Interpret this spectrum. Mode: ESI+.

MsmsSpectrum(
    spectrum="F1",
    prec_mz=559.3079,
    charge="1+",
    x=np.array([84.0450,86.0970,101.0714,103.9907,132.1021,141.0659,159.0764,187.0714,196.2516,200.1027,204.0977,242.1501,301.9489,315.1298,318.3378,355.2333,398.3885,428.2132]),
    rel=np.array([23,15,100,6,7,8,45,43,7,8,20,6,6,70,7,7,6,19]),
    label=["C4H6NO+","C5H12N+","C4H9N2O+","","C6H14NO2+","C6H9N2O2+","C6H11N2O3+","C7H11N2O4+","","C8H14N3O3+","C7H14N3O4+","C11H20N3O3+","","C12H19N4O6+","","C16H35O8+","",""]
)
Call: Ion formula probably C24H43N6O9+. Eluted at 443 s.

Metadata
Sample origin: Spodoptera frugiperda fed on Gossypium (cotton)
Mass spectrometer: Q Exactive
Preparation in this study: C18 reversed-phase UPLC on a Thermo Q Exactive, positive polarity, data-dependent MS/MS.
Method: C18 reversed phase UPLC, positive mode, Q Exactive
Material: larval faeces
Title: Massive Cotton pos gutcontent faeces
